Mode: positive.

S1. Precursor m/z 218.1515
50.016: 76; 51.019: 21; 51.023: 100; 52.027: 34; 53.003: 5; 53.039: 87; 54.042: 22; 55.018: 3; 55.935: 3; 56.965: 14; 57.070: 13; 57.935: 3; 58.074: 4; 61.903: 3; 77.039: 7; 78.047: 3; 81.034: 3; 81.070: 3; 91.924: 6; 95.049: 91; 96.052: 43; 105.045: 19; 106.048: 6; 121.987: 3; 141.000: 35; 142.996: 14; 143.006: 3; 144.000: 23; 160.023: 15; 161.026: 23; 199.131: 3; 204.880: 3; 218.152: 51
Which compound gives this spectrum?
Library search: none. No formula scored well. Small ions: 95.049 C6H7O+, 57.070 C4H9+, 53.039 C4H5+, 51.023 C4H3+. It comes off at 10.7 min.

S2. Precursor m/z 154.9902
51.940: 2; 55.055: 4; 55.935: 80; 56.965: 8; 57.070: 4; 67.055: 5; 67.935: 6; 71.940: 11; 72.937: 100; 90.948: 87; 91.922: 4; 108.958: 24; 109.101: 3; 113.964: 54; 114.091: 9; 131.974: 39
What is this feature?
Likely inorganic or metal-containing ion. It comes off at 10.8 min.

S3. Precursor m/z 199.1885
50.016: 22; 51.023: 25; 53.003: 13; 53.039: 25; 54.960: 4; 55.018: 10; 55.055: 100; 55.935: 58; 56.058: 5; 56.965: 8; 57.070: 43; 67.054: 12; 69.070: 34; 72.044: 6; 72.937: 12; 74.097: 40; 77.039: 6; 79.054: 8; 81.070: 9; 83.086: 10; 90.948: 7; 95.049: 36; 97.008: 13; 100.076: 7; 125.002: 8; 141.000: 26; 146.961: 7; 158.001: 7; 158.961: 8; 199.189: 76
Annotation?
C12H24NO+; most likely C12H23NO as [M+H]+. No structure assigned. The selected precursor is its M+1 isotope peak. It comes off at 10.8 min.

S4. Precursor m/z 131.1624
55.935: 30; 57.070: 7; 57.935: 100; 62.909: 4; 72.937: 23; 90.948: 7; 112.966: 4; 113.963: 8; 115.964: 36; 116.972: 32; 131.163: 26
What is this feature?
Likely inorganic or metal-containing ion. It comes off at 10.8 min.

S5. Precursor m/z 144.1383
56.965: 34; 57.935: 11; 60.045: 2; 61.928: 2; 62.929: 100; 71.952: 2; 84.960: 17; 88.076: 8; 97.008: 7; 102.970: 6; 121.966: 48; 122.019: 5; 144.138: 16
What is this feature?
Composition C8H18NO+; not identified further. Some main peaks are unassigned, so the spectrum may be mixed. It comes off at 10.8 min.

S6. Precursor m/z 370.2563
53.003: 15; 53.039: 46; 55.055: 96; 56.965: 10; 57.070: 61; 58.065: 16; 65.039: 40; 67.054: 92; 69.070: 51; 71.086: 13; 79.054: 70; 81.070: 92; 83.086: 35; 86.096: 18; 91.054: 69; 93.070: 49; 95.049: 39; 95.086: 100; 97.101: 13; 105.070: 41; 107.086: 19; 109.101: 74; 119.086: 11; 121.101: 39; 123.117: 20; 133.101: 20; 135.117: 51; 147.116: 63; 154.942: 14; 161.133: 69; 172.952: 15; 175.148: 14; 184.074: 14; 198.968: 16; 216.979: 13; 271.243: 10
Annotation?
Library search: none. Tentative formulas, best first: C24H36NS+, score 0.18. Small ions: 161.133 C12H17+, 147.116 C11H15+, 135.117 C10H15+, 133.101 C10H13+, 123.117 C9H15+, 121.101 C9H13+, 119.086 C9H11+, 109.101 C8H13+, 107.086 C8H11+, 105.070 C8H9+, 97.101 C7H13+, 95.086 C7H11+, 95.049 C6H7O+, 93.070 C7H9+, 91.054 C7H7+, 86.096 C5H12N+, 83.086 C6H11+, 81.070 C6H9+, 79.054 C6H7+, 71.086 C5H11+, 69.070 C5H9+, 67.054 C5H7+, 65.039 C5H5+, 58.065 C3H8N+, 57.070 C4H9+, 55.055 C4H7+, 53.039 C4H5+. It comes off at 10.8 min.

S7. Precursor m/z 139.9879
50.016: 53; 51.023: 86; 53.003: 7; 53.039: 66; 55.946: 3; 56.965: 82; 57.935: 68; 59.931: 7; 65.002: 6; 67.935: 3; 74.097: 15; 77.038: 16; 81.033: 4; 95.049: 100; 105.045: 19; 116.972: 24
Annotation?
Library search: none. No formula scored well. It comes off at 10.8 min.

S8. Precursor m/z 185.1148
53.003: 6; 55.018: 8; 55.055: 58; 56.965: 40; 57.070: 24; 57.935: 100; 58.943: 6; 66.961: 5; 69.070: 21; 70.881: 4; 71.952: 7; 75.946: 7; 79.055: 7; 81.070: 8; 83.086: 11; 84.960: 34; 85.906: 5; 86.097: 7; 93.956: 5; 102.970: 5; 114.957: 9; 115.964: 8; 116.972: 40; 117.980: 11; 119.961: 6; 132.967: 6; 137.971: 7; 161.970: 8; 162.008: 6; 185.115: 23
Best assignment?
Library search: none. No formula scored well. Small ions: 57.070 C4H9+. It comes off at 10.8 min.

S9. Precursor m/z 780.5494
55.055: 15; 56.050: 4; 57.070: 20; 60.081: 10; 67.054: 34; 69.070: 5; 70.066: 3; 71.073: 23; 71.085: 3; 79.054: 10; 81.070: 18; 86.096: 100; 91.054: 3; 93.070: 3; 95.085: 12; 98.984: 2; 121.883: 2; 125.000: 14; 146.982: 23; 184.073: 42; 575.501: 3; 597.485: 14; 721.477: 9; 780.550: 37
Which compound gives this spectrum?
A weak lead: PC 36:5, C44H78NO8P, [M+H]+. It comes off at 10.8 min.
Peak formulas, by exact mass: 55.055: C4H7+; 56.050: C3H6N+; 57.070: C4H9+; 60.081: C3H10N+; 67.054: C5H7+; 69.070: C5H9+; 79.054: C6H7+; 81.070: C6H9+; 86.096: C5H12N+; 95.085: C7H11+; 125.000: C2H6O4P+; 184.073: C5H15NO4P+; 597.485: C32H70O7P+; 780.550: precursor

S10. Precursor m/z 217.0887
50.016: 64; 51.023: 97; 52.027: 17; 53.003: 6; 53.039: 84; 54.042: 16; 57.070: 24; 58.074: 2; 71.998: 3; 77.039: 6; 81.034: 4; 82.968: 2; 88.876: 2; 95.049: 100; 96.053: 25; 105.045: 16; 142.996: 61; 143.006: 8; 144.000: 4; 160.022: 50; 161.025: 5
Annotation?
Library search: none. Tentative formulas, best first: C10H17O3S+, score 0.19. Small ions: 95.049 C6H7O+, 57.070 C4H9+, 53.039 C4H5+, 51.023 C4H3+. It comes off at 10.8 min.

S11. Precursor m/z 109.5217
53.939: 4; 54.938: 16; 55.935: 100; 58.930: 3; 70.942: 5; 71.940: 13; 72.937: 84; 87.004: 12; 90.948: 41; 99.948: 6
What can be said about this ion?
Likely inorganic or metal-containing ion. It comes off at 10.8 min.

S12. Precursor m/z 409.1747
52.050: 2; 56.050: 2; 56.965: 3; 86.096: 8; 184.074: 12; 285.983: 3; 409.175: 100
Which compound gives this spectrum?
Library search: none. Tentative formulas, best first: C23H25N2O5+, score 0.11. Small ions: 86.096 C5H12N+, 56.050 C3H6N+. It comes off at 10.8 min.

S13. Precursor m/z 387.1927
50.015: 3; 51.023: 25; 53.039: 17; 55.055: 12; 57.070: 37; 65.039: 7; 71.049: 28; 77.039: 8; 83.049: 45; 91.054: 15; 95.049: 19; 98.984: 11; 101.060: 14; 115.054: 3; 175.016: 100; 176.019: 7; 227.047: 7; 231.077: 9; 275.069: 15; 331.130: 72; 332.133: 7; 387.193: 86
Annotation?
Tentative composition C21H27N2O5+. It comes off at 10.9 min.
Peak formulas, by exact mass: 51.023: C4H3+; 53.039: C4H5+; 55.055: C4H7+; 57.070: C4H9+; 65.039: C5H5+; 71.049: C4H7O+; 77.039: C6H5+; 83.049: C5H7O+; 91.054: C7H7+; 95.049: C6H7O+; 101.060: C5H9O2+; 231.077: C12H11N2O3+; 387.193: precursor

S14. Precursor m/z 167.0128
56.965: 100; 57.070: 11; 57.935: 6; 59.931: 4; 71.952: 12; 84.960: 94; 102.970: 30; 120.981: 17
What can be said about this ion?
Likely inorganic or metal-containing ion. It comes off at 10.9 min.

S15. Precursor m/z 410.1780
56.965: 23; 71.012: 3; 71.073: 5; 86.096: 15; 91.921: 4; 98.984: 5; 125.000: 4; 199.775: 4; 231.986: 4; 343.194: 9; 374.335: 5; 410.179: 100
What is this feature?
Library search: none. No formula scored well. Small ions: 86.096 C5H12N+, 71.012 C3H3O2+. It comes off at 10.9 min.

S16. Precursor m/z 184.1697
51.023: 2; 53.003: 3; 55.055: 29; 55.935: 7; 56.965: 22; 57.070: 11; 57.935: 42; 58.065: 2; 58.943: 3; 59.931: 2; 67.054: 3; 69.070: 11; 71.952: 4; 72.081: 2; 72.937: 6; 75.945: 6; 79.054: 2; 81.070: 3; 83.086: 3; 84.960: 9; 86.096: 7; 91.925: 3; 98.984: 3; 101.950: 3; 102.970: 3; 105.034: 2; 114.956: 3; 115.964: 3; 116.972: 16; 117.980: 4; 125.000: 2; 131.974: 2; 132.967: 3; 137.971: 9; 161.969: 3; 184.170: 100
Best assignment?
Tentative composition C11H22NO+. It comes off at 10.9 min.

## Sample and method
Sample origin: Homo sapiens
MS platform: Q Exactive
Study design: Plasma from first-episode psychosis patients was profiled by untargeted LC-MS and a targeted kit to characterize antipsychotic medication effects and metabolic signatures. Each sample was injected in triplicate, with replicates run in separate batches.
Material: plasma
Clinical group: first episode psychosis
Title: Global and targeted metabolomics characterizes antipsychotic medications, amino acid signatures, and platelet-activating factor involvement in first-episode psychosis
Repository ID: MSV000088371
